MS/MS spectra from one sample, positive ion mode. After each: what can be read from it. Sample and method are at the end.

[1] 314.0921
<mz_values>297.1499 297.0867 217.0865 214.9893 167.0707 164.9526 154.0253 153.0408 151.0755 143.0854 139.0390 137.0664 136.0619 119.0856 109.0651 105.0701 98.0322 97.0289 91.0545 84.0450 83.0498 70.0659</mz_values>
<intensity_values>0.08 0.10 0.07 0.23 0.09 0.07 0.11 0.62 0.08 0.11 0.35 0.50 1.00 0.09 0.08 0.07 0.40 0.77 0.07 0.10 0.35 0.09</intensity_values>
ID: [M+H]+ of C11H15N5O4S; a weak lead is 5'-Deoxy-5'-(methylsulfinyl)adenosine, C[S+]([O-])CC1OC(n2cnc3c(N)ncnc32)C(O)C1O or something close to it. Class: 5'-deoxyribonucleosides. This scan alone may not settle the call. Confidence 0.67. Retention time: 2.4 min.
Candidates for C11H15N5O4S [M+H]+, with the chance of each: 32% 5'-Deoxy-5'-(methylsulfinyl)adenosine, C[S+]([O-])CC1OC(n2cnc3c(N)ncnc32)C(O)C1O | 68% not listed
Fragment ions: 154.0253: C5H4N3O3+ | 153.0408: C5H5N4O2+ | 139.0390: C7H7O3+ | 136.0619: C5H6N5+ | 109.0651: C7H9O+ | 105.0701: C8H9+ | 97.0289: C5H5O2+ | 91.0545: C7H7+ | 84.0450: C4H6NO+ | 83.0498: C5H7O+ | 70.0659: C4H8N+

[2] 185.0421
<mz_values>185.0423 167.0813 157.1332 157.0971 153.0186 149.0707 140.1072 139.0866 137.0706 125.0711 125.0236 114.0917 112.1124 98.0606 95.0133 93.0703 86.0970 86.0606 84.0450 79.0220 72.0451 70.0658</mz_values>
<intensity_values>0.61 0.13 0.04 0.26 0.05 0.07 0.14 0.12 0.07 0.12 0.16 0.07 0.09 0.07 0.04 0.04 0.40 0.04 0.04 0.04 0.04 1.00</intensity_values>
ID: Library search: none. Formula: undetermined. Retention time: 2.2 min.

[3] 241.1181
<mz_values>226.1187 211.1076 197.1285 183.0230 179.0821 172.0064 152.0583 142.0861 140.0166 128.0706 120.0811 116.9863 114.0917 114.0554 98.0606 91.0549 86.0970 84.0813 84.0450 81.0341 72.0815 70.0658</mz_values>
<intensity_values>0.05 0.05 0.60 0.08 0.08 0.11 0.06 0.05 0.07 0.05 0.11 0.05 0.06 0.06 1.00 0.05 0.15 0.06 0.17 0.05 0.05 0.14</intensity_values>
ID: The ion is C11H17N2O4+. This scan alone may not settle the call. Confidence 0.95. Retention time: 3.1 min.
Fragment ions: 211.1076: C10H15N2O3+ | 197.1285: C10H17N2O2+ | 179.0821: C9H11N2O2+ | 142.0861: C7H12NO2+ | 128.0706: C6H10NO2+ | 120.0811: C8H10N+ | 114.0917: C6H12NO+ | 114.0554: C5H8NO2+ | 98.0606: C5H8NO+ | 91.0549: C7H7+ | 86.0970: C5H12N+ | 84.0813: C5H10N+ | 84.0450: C4H6NO+ | 81.0341: C5H5O+ | 72.0815: C4H10N+ | 70.0658: C4H8N+

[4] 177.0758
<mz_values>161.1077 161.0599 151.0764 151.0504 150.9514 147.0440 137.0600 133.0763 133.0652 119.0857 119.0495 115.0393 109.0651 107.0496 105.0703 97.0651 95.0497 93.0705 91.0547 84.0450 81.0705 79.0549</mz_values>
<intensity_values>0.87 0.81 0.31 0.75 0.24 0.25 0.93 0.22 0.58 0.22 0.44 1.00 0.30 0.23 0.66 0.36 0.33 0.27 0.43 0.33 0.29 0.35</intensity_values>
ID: The ion is C7H13O5+. This scan alone may not settle the call. Much of the strong signal is not assigned to this ion. Retention time: 2.9 min.

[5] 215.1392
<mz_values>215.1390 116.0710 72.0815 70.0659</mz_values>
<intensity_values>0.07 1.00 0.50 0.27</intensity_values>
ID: Likely Valylproline, CC(C)C(N)C(=O)N1CCCC1C(=O)O or a close isomer (C10H18N2O3, [M+H]+). Class: Carboxylic acids and derivatives. Confidence 0.77. Retention time: 2.9 min.
Candidates for C10H18N2O3 [M+H]+, with the chance of each: 77% Valylproline, CC(C)C(N)C(=O)N1CCCC1C(=O)O | 23% not listed
Fragment ions: 215.1390: precursor | 116.0710: C5H10NO2+ | 72.0815: C4H10N+ | 70.0659: C4H8N+

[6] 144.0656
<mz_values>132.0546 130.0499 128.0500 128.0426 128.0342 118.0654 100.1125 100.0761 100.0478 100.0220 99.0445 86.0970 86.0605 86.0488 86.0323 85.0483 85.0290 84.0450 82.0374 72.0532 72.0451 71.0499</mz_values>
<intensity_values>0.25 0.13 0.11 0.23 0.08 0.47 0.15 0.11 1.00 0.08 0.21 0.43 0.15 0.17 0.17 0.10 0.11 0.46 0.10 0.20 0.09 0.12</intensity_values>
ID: Ion formula probably C6H10NO3+. This scan alone may not settle the call. Much of the strong signal is not assigned to this ion. Retention time: 4.0 min.

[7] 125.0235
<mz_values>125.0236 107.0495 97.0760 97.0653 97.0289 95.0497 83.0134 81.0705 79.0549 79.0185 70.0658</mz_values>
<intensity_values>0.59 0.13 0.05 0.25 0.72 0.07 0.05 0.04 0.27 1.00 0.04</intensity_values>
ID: C6H5O3+; most likely C6H4O3 as [M+H]+. No structure assigned. Confidence 0.72. Retention time: 3.8 min.
Candidates for C6H4O3 [M+H]+, with the chance of each: 12% 2,5-Furandicarboxaldehyde, O=Cc1ccc(C=O)o1 | 4% 6-oxopyran-3-carbaldehyde, O=Cc1ccc(=O)oc1 | 4% 2-(5-oxofuran-2-ylidene)acetaldehyde, O=CC=C1C=CC(=O)O1 | 3% 7,8-dioxabicyclo[4.2.0]octa-1,3,5-trien-2-ol, Oc1cccc2ooc12 | 77% not listed
Fragment ions: 125.0236: precursor | 97.0289: C5H5O2+ | 83.0134: C4H3O2+ | 79.0185: C5H3O+

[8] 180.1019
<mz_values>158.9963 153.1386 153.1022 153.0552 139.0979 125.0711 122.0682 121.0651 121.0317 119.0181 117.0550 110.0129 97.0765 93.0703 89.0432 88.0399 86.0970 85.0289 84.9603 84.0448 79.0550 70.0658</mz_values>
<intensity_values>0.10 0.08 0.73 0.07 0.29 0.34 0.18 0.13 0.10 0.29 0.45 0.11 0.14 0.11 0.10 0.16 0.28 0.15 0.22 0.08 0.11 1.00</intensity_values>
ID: C10H14NO2+; most likely C10H13NO2 as [M+H]+. No structure assigned. Much of the strong signal is not assigned to this ion. Retention time: 3.7 min.

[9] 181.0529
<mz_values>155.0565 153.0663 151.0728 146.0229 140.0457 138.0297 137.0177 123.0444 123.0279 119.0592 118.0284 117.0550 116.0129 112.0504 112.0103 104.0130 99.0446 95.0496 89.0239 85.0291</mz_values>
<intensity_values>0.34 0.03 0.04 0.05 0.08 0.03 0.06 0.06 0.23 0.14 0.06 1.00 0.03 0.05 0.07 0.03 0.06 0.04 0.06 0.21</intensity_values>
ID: Ion formula probably C6H13O4S+. Confidence 0.65. Retention time: 2.7 min.
Fragment ions: 117.0550: C5H9O3+ | 99.0446: C5H7O2+ | 89.0239: C3H5O3+ | 85.0291: C4H5O2+

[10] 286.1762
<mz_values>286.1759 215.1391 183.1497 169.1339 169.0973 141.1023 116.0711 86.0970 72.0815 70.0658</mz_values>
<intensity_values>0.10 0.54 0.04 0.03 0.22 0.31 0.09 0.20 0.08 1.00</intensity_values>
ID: [M+H]+ of C13H23N3O4; a weak lead is Ala-Pro-Val, CC(N)C(=O)N1CCCC1C(=O)NC(C(=O)O)C(C)C or something close to it. Class: Carboxylic acids and derivatives. Confidence 0.65. Retention time: 3.1 min.
Candidates for C13H23N3O4 [M+H]+, with the chance of each: 65% Ala-Pro-Val, CC(N)C(=O)N1CCCC1C(=O)NC(C(=O)O)C(C)C | 35% not listed
Fragment ions: 286.1759: precursor | 215.1391: C10H19N2O3+ | 183.1497: C10H19N2O+ | 169.0973: C8H13N2O2+ | 141.1023: C7H13N2O+ | 116.0711: C5H10NO2+ | 86.0970: C5H12N+ | 72.0815: C4H10N+ | 70.0658: C4H8N+

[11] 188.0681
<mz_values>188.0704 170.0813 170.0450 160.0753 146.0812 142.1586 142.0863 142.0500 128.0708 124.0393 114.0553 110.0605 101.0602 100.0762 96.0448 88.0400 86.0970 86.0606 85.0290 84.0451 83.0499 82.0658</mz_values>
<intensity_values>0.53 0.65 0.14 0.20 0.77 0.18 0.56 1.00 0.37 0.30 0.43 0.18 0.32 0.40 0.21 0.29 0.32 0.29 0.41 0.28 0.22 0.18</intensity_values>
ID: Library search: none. Formula: undetermined. Small ions: 142.0500 C6H8NO3+, 124.0393 C6H6NO2+, 114.0553 C5H8NO2+, 110.0605 C6H8NO+, 100.0762 C5H10NO+, 96.0448 C5H6NO+, 88.0400 C3H6NO2+, 86.0606 C4H8NO+, 85.0290 C4H5O2+, 82.0658 C5H8N+. Retention time: 3.8 min.

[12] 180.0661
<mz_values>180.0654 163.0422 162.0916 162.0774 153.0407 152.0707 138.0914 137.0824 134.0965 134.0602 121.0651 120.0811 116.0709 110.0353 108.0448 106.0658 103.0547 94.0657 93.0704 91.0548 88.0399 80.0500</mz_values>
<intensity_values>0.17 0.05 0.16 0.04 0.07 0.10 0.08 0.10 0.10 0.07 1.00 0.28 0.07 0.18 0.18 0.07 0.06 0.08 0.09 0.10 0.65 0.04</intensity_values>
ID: Ion formula probably C9H10NO3+. Confidence 0.87. Retention time: 3.3 min.
Fragment ions: 180.0654: precursor | 152.0707: C8H10NO2+ | 134.0602: C8H8NO+ | 121.0651: C8H9O+ | 108.0448: C6H6NO+ | 106.0658: C7H8N+ | 103.0547: C8H7+ | 94.0657: C6H8N+ | 93.0704: C7H9+ | 91.0548: C7H7+ | 88.0399: C3H6NO2+ | 80.0500: C5H6N+

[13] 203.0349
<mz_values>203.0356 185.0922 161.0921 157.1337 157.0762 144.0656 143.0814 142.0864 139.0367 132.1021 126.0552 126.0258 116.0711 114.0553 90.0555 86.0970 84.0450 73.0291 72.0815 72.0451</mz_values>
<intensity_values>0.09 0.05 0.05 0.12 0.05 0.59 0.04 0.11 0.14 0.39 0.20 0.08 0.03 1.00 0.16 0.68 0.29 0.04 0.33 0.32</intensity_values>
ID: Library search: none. Formula: undetermined. Small ions: 126.0552 C6H8NO2+, 114.0553 C5H8NO2+, 84.0450 C4H6NO+. Often a marker: 84.0450 (glutamate or glutamine fragment); isomers are possible. Retention time: 2.8 min.

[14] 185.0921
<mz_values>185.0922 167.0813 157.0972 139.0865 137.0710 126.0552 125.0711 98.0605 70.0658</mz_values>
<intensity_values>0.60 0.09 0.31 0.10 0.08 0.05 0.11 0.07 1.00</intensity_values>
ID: C8H13N2O3+; most likely C8H12N2O3 as [M+H]+. No structure assigned. Confidence 0.72. Retention time: 2.8 min.
Candidates for C8H12N2O3 [M+H]+, with the chance of each: 17% O=C1NC(CO)C(=O)N2CCCC12 | 83% not listed
Fragment ions: 185.0922: precursor | 167.0813: C8H11N2O2+ | 157.0972: C7H13N2O2+ | 139.0865: C7H11N2O+ | 137.0710: C7H9N2O+ | 126.0552: C6H8NO2+ | 125.0711: C6H9N2O+ | 98.0605: C5H8NO+ | 70.0658: C4H8N+

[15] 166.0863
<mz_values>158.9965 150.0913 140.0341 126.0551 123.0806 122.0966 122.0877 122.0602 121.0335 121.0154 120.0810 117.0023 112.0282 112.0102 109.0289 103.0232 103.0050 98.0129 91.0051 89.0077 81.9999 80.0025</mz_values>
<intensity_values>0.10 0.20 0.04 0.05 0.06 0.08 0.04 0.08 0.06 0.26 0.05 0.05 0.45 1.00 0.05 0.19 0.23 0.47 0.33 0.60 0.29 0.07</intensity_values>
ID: C9H12NO2+; most likely C9H11NO2 as [M+H]+. No structure assigned. Much of the strong signal is not assigned to this ion. Retention time: 3.5 min.

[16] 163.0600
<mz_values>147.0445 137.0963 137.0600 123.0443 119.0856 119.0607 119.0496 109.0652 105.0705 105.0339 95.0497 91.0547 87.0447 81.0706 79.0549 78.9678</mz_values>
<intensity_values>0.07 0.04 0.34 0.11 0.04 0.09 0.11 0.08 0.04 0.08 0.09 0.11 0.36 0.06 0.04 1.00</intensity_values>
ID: Ion formula probably C6H11O5+. This scan alone may not settle the call. Much of the strong signal is not assigned to this ion. Retention time: 2.9 min.

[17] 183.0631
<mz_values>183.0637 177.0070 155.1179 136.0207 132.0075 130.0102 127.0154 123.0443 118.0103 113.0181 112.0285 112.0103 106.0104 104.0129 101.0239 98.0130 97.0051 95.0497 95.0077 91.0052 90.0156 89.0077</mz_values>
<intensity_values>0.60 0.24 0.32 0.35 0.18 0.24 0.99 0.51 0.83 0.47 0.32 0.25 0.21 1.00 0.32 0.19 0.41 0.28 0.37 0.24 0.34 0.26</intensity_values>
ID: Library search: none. Formula: undetermined. Small ions: 101.0239 C4H5O3+. Retention time: 3.5 min.

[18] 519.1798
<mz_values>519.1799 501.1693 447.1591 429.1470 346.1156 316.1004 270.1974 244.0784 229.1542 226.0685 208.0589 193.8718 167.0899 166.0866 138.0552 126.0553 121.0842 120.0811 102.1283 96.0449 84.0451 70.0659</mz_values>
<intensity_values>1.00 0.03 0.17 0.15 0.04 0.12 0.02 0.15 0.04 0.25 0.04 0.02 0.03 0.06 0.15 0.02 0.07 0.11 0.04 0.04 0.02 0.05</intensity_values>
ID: [M+Na]+ of C19H32N2O13, probably (NAG)(NAM)-None, CC(=O)NC1C(OC2C(CO)OC(O)C(NC(C)=O)C2OC(C)C(=O)O)OC(CO)C(O)C1O. Class: Organooxygen compounds. Confidence 0.71. Retention time: 3.7 min.
Candidates for C19H32N2O13 [M+Na]+, with the chance of each: 71% (NAG)(NAM)-None, CC(=O)NC1C(OC2C(CO)OC(O)C(NC(C)=O)C2OC(C)C(=O)O)OC(CO)C(O)C1O | 10% CC(=O)NC(C=O)C(OC(C)C(=O)O)C(OC1OC(CO)C(O)C(O)C1NC(C)=O)C(O)CO | 3% beta-MurNAc-(1->4)-GlcpNAc, CC(=O)NC1C(O)OC(CO)C(OC2OC(CO)C(O)C(OC(C)C(=O)O)C2NC(C)=O)C1O | 16% not listed
Fragment ions: 519.1799: precursor | 501.1693: C19H30N2NaO12+ | 447.1591: C16H28N2NaO11+ | 316.1004: C11H19NNaO8+ | 226.0685: C8H13NNaO5+ | 208.0589: C8H11NNaO4+ | 166.0866: C9H12NO2+ | 138.0552: C7H8NO2+ | 126.0553: C6H8NO2+ | 120.0811: C8H10N+ | 102.1283: C6H16N+ | 96.0449: C5H6NO+ | 84.0451: C4H6NO+ | 70.0659: C4H8N+

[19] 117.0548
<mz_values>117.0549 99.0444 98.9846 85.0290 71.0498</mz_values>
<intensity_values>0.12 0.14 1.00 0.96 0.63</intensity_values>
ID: C5H9O3+; most likely C5H8O3 as [M+H]+. No structure assigned. Confidence 0.73. Retention time: 3.7 min.
Fragment ions: 117.0549: precursor | 99.0444: C5H7O2+ | 85.0290: C4H5O2+ | 71.0498: C4H7O+

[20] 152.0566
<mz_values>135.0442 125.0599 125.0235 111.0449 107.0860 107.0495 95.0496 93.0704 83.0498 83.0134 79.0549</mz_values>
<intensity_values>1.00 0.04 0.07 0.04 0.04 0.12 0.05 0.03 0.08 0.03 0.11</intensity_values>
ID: Ion formula probably C5H6N5O+. This scan alone may not settle the call. Much of the strong signal is not assigned to this ion. Retention time: 4.3 min.

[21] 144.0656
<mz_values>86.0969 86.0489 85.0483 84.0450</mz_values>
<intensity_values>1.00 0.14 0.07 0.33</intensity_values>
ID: The ion is C6H10NO3+. Much of the strong signal is not assigned to this ion. Retention time: 4.4 min.

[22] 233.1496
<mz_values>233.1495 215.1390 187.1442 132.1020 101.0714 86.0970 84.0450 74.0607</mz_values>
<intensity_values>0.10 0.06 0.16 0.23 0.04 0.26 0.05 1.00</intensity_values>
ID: C10H21N2O4+; most likely C10H20N2O4 as [M+H]+. No structure assigned. Class: Carboxylic acids and derivatives. Confidence 0.98. Retention time: 3.4 min.
Candidates for C10H20N2O4 [M+H]+, with the chance of each: 30% Threonylleucine, CC(C)CC(NC(=O)C(N)C(C)O)C(=O)O | 10% Thr-Ile, CCC(C)C(NC(=O)C(N)C(C)O)C(=O)O | 60% not listed
Fragment ions: 233.1495: precursor | 215.1390: C10H19N2O3+ | 187.1442: C9H19N2O2+ | 132.1020: C6H14NO2+ | 86.0970: C5H12N+ | 84.0450: C4H6NO+ | 74.0607: C3H8NO+

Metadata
Organism listed for the study: Streptomyces
MS platform: Q Exactive
Run details: extract: methanol; genotype: wild type
Title: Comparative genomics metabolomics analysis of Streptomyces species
